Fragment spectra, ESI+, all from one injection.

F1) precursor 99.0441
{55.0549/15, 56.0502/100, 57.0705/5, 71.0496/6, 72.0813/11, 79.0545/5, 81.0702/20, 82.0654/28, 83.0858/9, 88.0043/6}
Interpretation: Best ion formula, uncertain: C5H7O2+. May be an in-source fragment. Some main peaks are unassigned, so the spectrum may be mixed. The spectrum may be mixed. tR 133 s. CE 30.

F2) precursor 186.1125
{70.0656/22 <C4H8N+ loss of C5H8O3>, 84.0445/35 <C4H6NO+ loss of C5H10O2>, 114.0550/23 <C5H8NO2+ loss of C4H8O>, 116.0705/98 <C5H10NO2+ loss of C4H6O>, 128.0705/100 <C6H10NO2+ loss of C3H6O>, 130.0499/22 <C5H8NO3+ loss of C4H8>, 140.0706/20 <C7H10NO2+ loss of C2H6O>, 140.1068/32 <C8H14NO+ loss of CH2O2>, 142.0499/22 <C6H8NO3+ loss of C3H8>, 186.1125/30 <C9H16NO3+ precursor>}
Interpretation: Likely formula C9H15NO3 ([M+H]+, ion C9H16NO3+). The spectrum may be mixed. tR 78 s. CE 30.
Candidates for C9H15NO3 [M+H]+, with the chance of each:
- CC(=O)CCN1CCCC1C(=O)O (in silico): 5%
- 1-(2-methylpropanoyl)pyrrolidine-2-carboxylic acid, CC(C)C(=O)N1CCCC1C(=O)O: 5%
- none of these: 90%

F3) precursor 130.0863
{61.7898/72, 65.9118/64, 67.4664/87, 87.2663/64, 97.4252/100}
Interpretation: Best ion formula, uncertain: C6H12NO2+. Another ion of the same compound would help confirm this. Some main peaks are unassigned, so the spectrum may be mixed. The spectrum may be mixed. tR 137 s. CE 30.

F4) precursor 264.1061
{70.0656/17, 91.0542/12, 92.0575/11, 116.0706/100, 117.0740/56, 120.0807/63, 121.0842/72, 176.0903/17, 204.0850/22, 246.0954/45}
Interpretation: Best ion formula, uncertain: C13H15N2O4+. The selected precursor is its M+1 isotope peak. The spectrum may be mixed. tR 329 s. CE 30.

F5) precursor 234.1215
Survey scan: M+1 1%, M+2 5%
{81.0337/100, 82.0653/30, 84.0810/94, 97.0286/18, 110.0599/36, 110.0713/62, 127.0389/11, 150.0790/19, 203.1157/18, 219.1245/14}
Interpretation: Fragments with one fitting formula: 110.0713 C5H8N3+, 110.0599 C6H8NO+, 97.0286 C5H5O2+, 84.0810 C5H10N+, 82.0653 C5H8N+, 81.0337 C5H5O+. Often a marker: 110.0713 (histidine immonium), 84.0810 (lysine or pipecolate immonium); isomers are possible. Formula: undetermined. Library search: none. tR 35 s. CE 30.

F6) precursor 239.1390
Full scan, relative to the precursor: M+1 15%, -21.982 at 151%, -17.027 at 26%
{82.0654/21 <C5H8N+ loss of C7H11NO3>, 84.0809/34 <C5H10N+ loss of C7H9NO3>, 89.0598/100, 130.0861/21 <C6H12NO2+ loss of C6H7NO>, 133.0858/38, 148.1123/59 <C10H14N+ loss of C2H5NO3>, 175.1231/98 <C11H15N2+ loss of CH2O2 + H2O>, 195.1225/12, 211.1444/78 <C11H19N2O2+ loss of CO>, 239.1382/33 <C12H19N2O3+ precursor>}
Interpretation: Best ion formula, uncertain: C12H19N2O3+. tR 118 s. CE 30.
Candidates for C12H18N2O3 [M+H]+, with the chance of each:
- 2-amino-6-(2-formyl-5-methylpyrrol-1-yl)hexanoic acid, Cc1ccc(C=O)n1CCCCC(N)C(=O)O (in silico): 19%
- none of these: 81%

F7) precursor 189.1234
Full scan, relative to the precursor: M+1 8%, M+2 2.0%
{86.0965/100 <C5H12N+ loss of C3H5NO3>, 90.0174/5, 119.0683/6, 132.1019/59 <C6H14NO2+ loss of C2H3NO>, 143.1180/30 <C7H15N2O+ loss of CH2O2>, 145.0840/3, 146.0601/6, 147.0636/23, 162.0544/10, 189.1233/5 <C8H17N2O3+ precursor>}
Interpretation: [M+H]+ of C8H16N2O3; a weak lead is Gly-Ile, CCC(C)C(NC(=O)CN)C(=O)O or something close to it. tR 217 s. CE 30.
Candidates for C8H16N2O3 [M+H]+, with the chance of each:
- Gly-Leu, CC(C)CC(NC(=O)CN)C(=O)O: 30%
- Gly-Ile, CCC(C)C(NC(=O)CN)C(=O)O: 11%
- none of these: 59%

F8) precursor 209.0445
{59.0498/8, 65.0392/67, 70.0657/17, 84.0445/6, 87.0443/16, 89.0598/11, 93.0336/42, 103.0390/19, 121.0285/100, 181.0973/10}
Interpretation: Fragments with one fitting formula: 103.0390 C4H7O3+, 93.0336 C6H5O+, 87.0443 C4H7O2+, 65.0392 C5H5+, 59.0498 C3H7O+. Formula: undetermined. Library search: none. The spectrum may be mixed. tR 125 s. CE 30.

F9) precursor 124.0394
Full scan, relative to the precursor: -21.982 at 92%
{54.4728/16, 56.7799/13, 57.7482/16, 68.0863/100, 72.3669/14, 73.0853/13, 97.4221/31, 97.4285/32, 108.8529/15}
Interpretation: Best ion formula, uncertain: C6H6NO2+. Some main peaks are unassigned, so the spectrum may be mixed. tR 164 s. CE 30.

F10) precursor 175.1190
{60.0562/25, 70.0657/100 <C4H8N+ loss of C2H7N3O2>, 88.0393/11 <C3H6NO2+ loss of C3H9N3>, 112.0757/16, 113.0710/56 <C5H9N2O+ loss of CH6N2O>, 114.0549/9 <C5H8NO2+ loss of CH7N3>, 115.0866/25 <C5H11N2O+ loss of CH4N2O>, 116.0706/39 <C5H10NO2+ from *CCCC(N)C(=O)O>, 159.0765/81, 175.1193/27 <C6H15N4O2+ precursor>}
Interpretation: Likely Arginine, NC(N)=NCCCC(N)C(=O)O (C6H14N4O2, [M+H]+). The spectrum may be mixed. tR 65 s. CE 30.
Candidates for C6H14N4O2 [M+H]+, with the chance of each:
- Arginine, NC(N)=NCCCC(N)C(=O)O: 89%
- none of these: 11%

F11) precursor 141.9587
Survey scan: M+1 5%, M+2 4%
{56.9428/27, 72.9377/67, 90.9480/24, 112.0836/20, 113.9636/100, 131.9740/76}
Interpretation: Likely inorganic or metal-containing ion. tR 266 s. CE 30.

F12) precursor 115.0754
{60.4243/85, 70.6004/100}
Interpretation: Best ion formula, uncertain: C6H11O2+. Another ion of the same compound would help confirm this. Some main peaks are unassigned, so the spectrum may be mixed. The spectrum may be mixed. tR 324 s. CE 30.

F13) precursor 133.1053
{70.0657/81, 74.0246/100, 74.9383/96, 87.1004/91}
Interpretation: Ion formula C6H14NO2+; adduct and structure open. The selected precursor is its M+1 isotope peak. The spectrum may be mixed. tR 64 s. CE 30.

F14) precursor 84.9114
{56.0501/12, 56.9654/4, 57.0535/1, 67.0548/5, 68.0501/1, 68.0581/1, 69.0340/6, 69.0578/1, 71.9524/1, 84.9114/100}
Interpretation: Formula: undetermined. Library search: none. The spectrum may be mixed. tR 46 s. CE 30.

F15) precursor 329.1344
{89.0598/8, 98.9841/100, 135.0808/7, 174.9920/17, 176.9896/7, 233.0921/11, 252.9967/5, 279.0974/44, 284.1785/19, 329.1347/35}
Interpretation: Ion formula C14H21N2O7+; adduct and structure open. A better scan would help confirm this. Some main peaks are unassigned, so the spectrum may be mixed. The spectrum may be mixed. tR 295 s. CE 30.

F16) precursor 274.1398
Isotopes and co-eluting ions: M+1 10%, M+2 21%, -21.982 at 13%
{60.0450/12 <C2H6NO+>, 84.0808/21 <C5H10N+ loss of C6H10N2O5>, 87.0555/10 <C3H7N2O+ loss of C8H13NO4>, 126.0912/42 <C7H12NO+ loss of C4H8N2O4>, 141.1022/8 <C7H13N2O+ loss of C4H7NO4>, 171.1127/100 <C8H15N2O2+ loss of C3H5NO3>, 187.1075/45 <C8H15N2O3+ loss of C3H5NO2>, 199.1079/12 <C9H15N2O3+ loss of C2H5NO2>, 229.1183/46 <C10H17N2O4+ loss of CH3NO>, 274.1392/23 <C11H20N3O5+ precursor>}
Interpretation: Likely formula C11H19N3O5 ([M+H]+, ion C11H20N3O5+). Class: Carboxylic acids and derivatives. tR 285 s. CE 30.

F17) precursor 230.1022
{70.0656/100 <C4H8N+ loss of C6H8O5>, 86.0602/83 <C4H8NO+ loss of C6H8O4>, 86.0966/36 <C5H12N+ loss of C5H4O5>, 97.0285/33 <C5H5O2+ loss of C5H11NO3>, 98.0600/98 <C5H8NO+ loss of C5H8O4>, 142.0864/33 <C7H12NO2+ loss of C3H4O3>, 143.0898/53, 182.0812/41 <C9H12NO3+ loss of CH4O2>, 184.1093/39, 194.0811/63 <C10H12NO3+ loss of 2 H2O>}
Interpretation: Best ion formula, uncertain: C10H16NO5+. The spectrum may be mixed. tR 94 s. CE 30.

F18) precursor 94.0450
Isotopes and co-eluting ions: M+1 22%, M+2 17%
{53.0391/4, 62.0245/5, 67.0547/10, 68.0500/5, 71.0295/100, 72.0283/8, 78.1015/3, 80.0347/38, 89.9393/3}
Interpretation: Formula: undetermined. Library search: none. tR 58 s. CE 30.

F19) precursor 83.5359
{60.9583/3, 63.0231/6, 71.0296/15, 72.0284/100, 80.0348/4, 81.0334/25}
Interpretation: Formula: undetermined. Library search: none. The spectrum may be mixed. tR 40 s. CE 30.

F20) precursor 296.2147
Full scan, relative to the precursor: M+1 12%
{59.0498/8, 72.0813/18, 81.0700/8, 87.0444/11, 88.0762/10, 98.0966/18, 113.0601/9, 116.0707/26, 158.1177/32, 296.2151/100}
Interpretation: Fragments with one fitting formula: 98.0966 C6H12N+, 88.0762 C4H10NO+, 87.0444 C4H7O2+, 81.0700 C6H9+, 72.0813 C4H10N+. Formula: undetermined. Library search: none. tR 236 s. CE 30.

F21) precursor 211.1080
{72.0812/100 <C4H10N+ loss of C6H5NO3>, 122.0963/91 <C8H12N+ loss of C2H3NO3>, 139.1229/30 <C8H15N2+ loss of C2O3>, 141.1022/31 <C7H13N2O+ loss of C3H2O2>, 150.0912/33 <C9H12NO+ loss of CH3NO2>, 152.0340/45 <C7H6NO3+ loss of C3H9N>, 156.1153/23, 165.1303/30, 167.1175/30 <C9H15N2O+ loss of CO2>, 211.1077/65 <C10H15N2O3+ precursor>}
Interpretation: Likely formula C10H14N2O3 ([M+H]+, ion C10H15N2O3+). The spectrum may be mixed. tR 294 s. CE 30.
Candidates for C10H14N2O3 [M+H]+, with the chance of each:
- NCCCCn1c(C=O)ccc1C(=O)O (in silico): 12%
- none of these: 88%

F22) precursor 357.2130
{70.0656/33 <C4H8N+>, 87.0442/20 <C4H7O2+>, 89.0597/71 <C4H9O2+>, 103.0389/100 <C4H7O3+>, 133.0859/44, 147.0651/15 <C6H11O4+>, 224.1395/22 <C11H18N3O2+ loss of C5H11NO3>, 323.1696/17, 341.1808/64 <C15H25N4O5+ loss of CH4>, 357.2136/73 <C16H29N4O5+ precursor>}
Interpretation: Best ion formula, uncertain: C16H29N4O5+. tR 328 s. CE 30.

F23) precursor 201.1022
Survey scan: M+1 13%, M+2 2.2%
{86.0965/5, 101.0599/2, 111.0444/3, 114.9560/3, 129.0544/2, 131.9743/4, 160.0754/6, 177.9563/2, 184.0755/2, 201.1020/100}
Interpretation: Neutral losses: NH3 to 184.0755. Formula: undetermined. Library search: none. tR 323 s. CE 30.

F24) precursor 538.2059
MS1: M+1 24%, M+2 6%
{70.0657/23 <C4H8N+>, 116.0706/100 <C5H10NO2+>, 180.0653/23 <C9H10NO3+>, 246.0979/24 <C10H16NO6+>, 311.1062/67 <C14H19N2O4S+>, 339.1010/30, 359.1290/30 <C11H23N2O11+ loss of C10H13NS>, 454.1647/84 <C20H28N3O7S+ loss of CH8O4>, 484.1752/23 <C21H30N3O8S+ loss of 3 H2O>, 538.2053/27 <C21H36N3O11S+ precursor>}
Interpretation: Likely formula C21H35N3O11S ([M+H]+, ion C21H36N3O11S+). tR 275 s. CE 30.
Candidates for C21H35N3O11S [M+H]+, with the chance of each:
- CSCCC(NC(=O)C(CCC(=O)O)NCC(=O)C(O)C(O)C(O)CO)C(=O)N1CCCC1C(=O)O (in silico): 21%
- none of these: 79%

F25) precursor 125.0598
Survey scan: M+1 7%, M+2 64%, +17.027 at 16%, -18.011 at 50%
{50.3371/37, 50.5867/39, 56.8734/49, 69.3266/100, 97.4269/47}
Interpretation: Best ion formula, uncertain: C7H9O2+. Another ion of the same compound would help confirm this. Some main peaks are unassigned, so the spectrum may be mixed. tR 115 s. CE 30.

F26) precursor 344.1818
{70.0656/15 <C4H8N+>, 86.0965/16 <C5H12N+>, 89.0597/100 <C4H9O2+>, 116.0705/47 <C5H10NO2+>, 133.0857/54, 177.1120/15 <C8H17O4+ loss of C7H9N3O2>, 200.1390/4 <C9H18N3O2+ loss of C6H8O4>, 201.1230/15 <C9H17N2O3+ loss of C6H9NO3>, 229.1180/4, 327.2012/86}
Interpretation: Best ion formula, uncertain: C15H26N3O6+. The spectrum may be mixed. tR 318 s. CE 30.

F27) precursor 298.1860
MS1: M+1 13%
{87.0440/22 <C4H7O2+>, 89.0597/21 <C4H9O2+>, 103.0389/43 <C4H7O3+ loss of C8H21NO4>, 121.0858/10 <C5H13O3+ loss of C7H15NO4>, 133.0859/21, 136.0616/100, 207.1226/18 <C9H19O5+ loss of C3H9NO2>, 235.1178/9 <C10H19O6+ loss of C2H9NO>, 253.1281/77 <C10H21O7+ loss of C2H7N>, 298.1868/17 <C12H28NO7+ precursor>}
Interpretation: Ion formula C12H28NO7+; adduct and structure open. A better scan would help confirm this. tR 271 s. CE 30.

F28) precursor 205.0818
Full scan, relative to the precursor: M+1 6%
{84.0445/32 <C4H6NO+ loss of C3H7NO4>, 84.0809/65 <C5H10N+ loss of C2H3NO5>, 88.0393/100 <C3H6NO2+ loss of C4H7NO3>, 90.0549/70 <C3H8NO2+ loss of C4H5NO3>, 124.0392/79 <C6H6NO2+ loss of CH7NO3>, 130.0497/27 <C5H8NO3+ loss of C2H5NO2>, 130.0862/33 <C6H12NO2+ loss of CHNO3>, 139.0586/30, 170.0446/48 <C7H8NO4+ loss of H2O + NH3>, 205.0814/38 <C7H13N2O5+ precursor>}
Interpretation: Likely aspartylalanine, CC(NC(=O)C(N)CC(=O)O)C(=O)O or a close isomer (C7H12N2O5, [M+H]+). Class: Carboxylic acids and derivatives. tR 49 s. CE 30.
Candidates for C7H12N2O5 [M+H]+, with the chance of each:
- aspartylalanine, CC(NC(=O)C(N)CC(=O)O)C(=O)O: 70%
- none of these: 30%

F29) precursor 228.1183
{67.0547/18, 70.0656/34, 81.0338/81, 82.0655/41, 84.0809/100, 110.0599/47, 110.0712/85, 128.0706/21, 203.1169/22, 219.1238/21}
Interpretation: Fragments with one fitting formula: 110.0712 C5H8N3+, 110.0599 C6H8NO+, 84.0809 C5H10N+, 82.0655 C5H8N+, 81.0338 C5H5O+, 70.0656 C4H8N+, 67.0547 C5H7+. Often a marker: 110.0712 (histidine immonium), 84.0809 (lysine or pipecolate immonium), 70.0656 (proline immonium); isomers are possible. Formula: undetermined. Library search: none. tR 36 s. CE 30.

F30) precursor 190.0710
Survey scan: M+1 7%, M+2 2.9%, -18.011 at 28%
{88.0396/20 <C3H6NO2+ loss of C4H6O3>, 90.0550/31 <C3H8NO2+ loss of C4H4O3>, 98.0965/13, 101.0234/28 <C4H5O3+ loss of C3H7NO2>, 126.0549/76 <C6H8NO2+ loss of CH2O2 + H2O>, 130.0497/9 <C5H8NO3+ loss of C2H4O2>, 139.9818/7, 144.1021/100, 167.9769/10, 172.0605/16 <C7H10NO4+ loss of H2O>}
Interpretation: Ion formula C7H12NO5+; adduct and structure open. tR 104 s. CE 30.

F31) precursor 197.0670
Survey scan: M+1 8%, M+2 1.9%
{57.0705/2, 62.9772/2, 70.0657/2, 84.0811/3, 134.0961/3, 140.0454/47 <C5H6N3O2+ loss of C2H3NO>, 158.0568/9 <C5H8N3O3+ loss of C2HN>, 197.0668/100 <C7H9N4O3+ precursor>}
Interpretation: Tentatively 1,7-dimethyluric acid, Cn1c(=O)[nH]c2[nH]c(=O)n(C)c2c1=O (C7H8N4O3, [M+H]+). Class: Imidazopyrimidines. tR 251 s. CE 30.
Candidates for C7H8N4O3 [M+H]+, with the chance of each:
- 1,7-dimethyluric acid, Cn1c(=O)[nH]c2[nH]c(=O)n(C)c2c1=O: 58%
- 1,9-dimethyluric acid, Cn1c(=O)[nH]c2c([nH]c(=O)n2C)c1=O: 4%
- 1,3-dimethyluric acid, Cn1c(=O)c2[nH]c(=O)[nH]c2n(C)c1=O: 3%
- none of these: 35%

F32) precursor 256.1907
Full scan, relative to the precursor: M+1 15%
{96.0807/1 <C6H10N+ loss of C8H16O3>, 110.0952/1, 122.0966/1 <C8H12N+ loss of C6H14O3>, 125.9395/1, 133.0866/1, 210.0590/1, 220.1693/7 <C14H22NO+ loss of 2 H2O>, 238.1803/16 <C14H24NO2+ loss of H2O>, 239.1826/1, 256.1906/100 <C14H26NO3+ precursor>}
Interpretation: Likely formula C14H25NO3 ([M+H]+, ion C14H26NO3+). tR 331 s. CE 30.

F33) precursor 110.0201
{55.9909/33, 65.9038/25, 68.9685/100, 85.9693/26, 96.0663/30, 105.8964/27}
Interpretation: Likely inorganic or metal-containing ion. tR 327 s. CE 30.

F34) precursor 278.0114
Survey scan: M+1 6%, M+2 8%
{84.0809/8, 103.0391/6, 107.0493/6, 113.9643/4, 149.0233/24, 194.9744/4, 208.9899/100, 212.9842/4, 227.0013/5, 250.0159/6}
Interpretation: Formula candidates: C12H8NO5S+ 0.83. The first would be C12H7NO5S as [M+H]+. Assuming C12H8NO5S+: peaks explained: 250.0159 C11H8NO4S+, 208.9899 C9H5O4S+, 149.0233 C8H5O3+, 113.9643 C3NO2S+. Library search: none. tR 276 s. CE 30.

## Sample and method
Instrument: Thermo Scientific Q Exactive Plus
Accession: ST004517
